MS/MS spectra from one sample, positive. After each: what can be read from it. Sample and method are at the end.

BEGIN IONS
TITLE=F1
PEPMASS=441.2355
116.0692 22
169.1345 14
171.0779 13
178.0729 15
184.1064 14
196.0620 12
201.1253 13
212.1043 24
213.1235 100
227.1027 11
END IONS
Ion formula probably C20H33N4O7+. Estimated probability 0.59. It comes off at 133 s.
Annotated peaks: m/z 171.0779 C10H9N3+• | m/z 178.0729 C9H10N2O2+• | m/z 196.0620 C12H8N2O+• | m/z 201.1253 C12H15N3+• | m/z 213.1235 C10H17N2O3+ | m/z 227.1027 C10H15N2O4+

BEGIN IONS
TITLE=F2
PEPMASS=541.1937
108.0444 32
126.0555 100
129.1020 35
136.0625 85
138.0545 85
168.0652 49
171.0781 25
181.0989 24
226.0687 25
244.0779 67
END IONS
By mass alone: 126.0555 C6H8NO2+. It comes off at 139 s.

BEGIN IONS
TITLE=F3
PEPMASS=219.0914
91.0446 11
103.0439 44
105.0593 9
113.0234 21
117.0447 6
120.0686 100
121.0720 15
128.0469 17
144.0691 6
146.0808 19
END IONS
By mass alone: 146.0808 C6H12NO3+. It comes off at 153 s.

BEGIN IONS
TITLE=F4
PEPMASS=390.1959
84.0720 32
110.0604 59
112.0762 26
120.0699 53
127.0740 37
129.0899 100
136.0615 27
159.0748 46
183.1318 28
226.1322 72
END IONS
By mass alone: 112.0762 C6H10NO+, 110.0604 C6H8NO+. It comes off at 174 s.

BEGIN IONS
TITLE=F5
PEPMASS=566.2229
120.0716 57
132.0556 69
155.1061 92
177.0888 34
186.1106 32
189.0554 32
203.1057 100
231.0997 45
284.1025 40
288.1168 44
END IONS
No confident match or formula. It comes off at 213 s.

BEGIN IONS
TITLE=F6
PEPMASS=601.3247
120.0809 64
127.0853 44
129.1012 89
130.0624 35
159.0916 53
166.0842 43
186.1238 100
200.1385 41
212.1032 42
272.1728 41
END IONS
By mass alone: 159.0916 C10H11N2+, 120.0809 C8H10N+. Often a marker: 159.0916 (tryptophan immonium), 120.0809 (phenylalanine immonium); isomers are possible. It comes off at 264 s.

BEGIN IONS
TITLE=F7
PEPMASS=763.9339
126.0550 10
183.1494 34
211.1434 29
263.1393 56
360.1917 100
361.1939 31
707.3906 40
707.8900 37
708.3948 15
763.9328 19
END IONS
By mass alone: 126.0550 C6H8NO2+. It comes off at 265 s.

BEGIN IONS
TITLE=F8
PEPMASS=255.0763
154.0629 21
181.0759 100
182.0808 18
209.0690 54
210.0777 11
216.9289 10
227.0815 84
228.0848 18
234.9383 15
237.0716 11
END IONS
C14H11N2O3+; most likely C14H10N2O3 as [M+H]+. No structure assigned. Estimated probability 0.88. It comes off at 278 s.
Annotated peaks: m/z 181.0759 C12H9N2+ (C2H2O3 lost) | m/z 210.0777 C13H10N2O+• | m/z 227.0815 C13H11N2O2+ (CO lost)

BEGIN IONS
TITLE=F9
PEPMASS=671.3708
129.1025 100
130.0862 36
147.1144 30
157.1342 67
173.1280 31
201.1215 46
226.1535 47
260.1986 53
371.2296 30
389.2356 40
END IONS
By mass alone: 157.1342 C8H17N2O+, 129.1025 C6H13N2O+. It comes off at 284 s.

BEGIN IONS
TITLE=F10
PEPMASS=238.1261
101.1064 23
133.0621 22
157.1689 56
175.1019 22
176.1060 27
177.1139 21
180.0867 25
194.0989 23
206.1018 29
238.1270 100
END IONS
Ion formula probably C13H20NOS+. A better scan would help confirm this. It comes off at 293 s.

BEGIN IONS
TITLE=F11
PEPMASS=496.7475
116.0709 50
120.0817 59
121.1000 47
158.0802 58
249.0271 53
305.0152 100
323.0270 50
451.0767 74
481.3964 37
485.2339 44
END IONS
By mass alone: 116.0709 C5H10NO2+. It comes off at 329 s.

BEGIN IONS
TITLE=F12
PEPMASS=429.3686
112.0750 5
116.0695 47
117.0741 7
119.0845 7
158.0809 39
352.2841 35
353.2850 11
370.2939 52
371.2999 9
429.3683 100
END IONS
Ion formula probably C24H49N2O4+. Likely class: Carboxylic acids and derivatives. Estimated probability 0.69. It comes off at 351 s.
Annotated peaks: m/z 112.0750 C6H10NO+ | m/z 116.0695 C5H10NO2+ | m/z 119.0845 C9H11+ | m/z 158.0809 C7H12NO3+ | m/z 352.2841 C21H38NO3+ (C3H11NO lost) | m/z 370.2939 C21H40NO4+ (C3H9N lost) | m/z 429.3683 C24H49N2O4+ precursor

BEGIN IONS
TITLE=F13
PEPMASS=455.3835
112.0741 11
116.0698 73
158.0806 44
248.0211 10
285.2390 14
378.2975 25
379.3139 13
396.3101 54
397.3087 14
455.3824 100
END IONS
Ion formula probably C26H51N2O4+. A better scan would help confirm this. Estimated probability 0.71. It comes off at 364 s.
Annotated peaks: m/z 116.0698 C5H10NO2+ | m/z 158.0806 C7H12NO3+ | m/z 378.2975 C23H40NO3+ (C3H11NO lost) | m/z 396.3101 C23H42NO4+ (C3H9N lost) | m/z 455.3824 C26H51N2O4+ precursor

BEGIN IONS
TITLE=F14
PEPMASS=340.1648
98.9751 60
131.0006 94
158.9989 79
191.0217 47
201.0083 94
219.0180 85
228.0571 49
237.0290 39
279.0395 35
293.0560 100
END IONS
Reads as calcium adduct ion (CaC12H30NO7+). Estimated probability 0.55. It comes off at 367 s.

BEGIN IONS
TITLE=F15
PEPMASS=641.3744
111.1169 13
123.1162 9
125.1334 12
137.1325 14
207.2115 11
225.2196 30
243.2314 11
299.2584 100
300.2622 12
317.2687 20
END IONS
Ion formula probably C30H57O14+. It comes off at 369 s.
Annotated peaks: m/z 111.1169 C8H15+ | m/z 123.1162 C9H15+ | m/z 137.1325 C10H17+ | m/z 207.2115 C15H27+ | m/z 225.2196 C15H29O+ | m/z 243.2314 C15H31O2+ | m/z 299.2584 C18H35O3+ | m/z 317.2687 C18H37O4+

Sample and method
The study covers: Staphylococcus aureus, Staphylococcus haemolyticus, Acinetobacter pittii, Pantoea conspicua
Acquired on: maXis
Sample: extract: 50% methanol; method: C18 reversed phase, positive mode, maXis Impact; material: bacterial isolate extract
Title: Metabolome vs Metagenome Project
Accession: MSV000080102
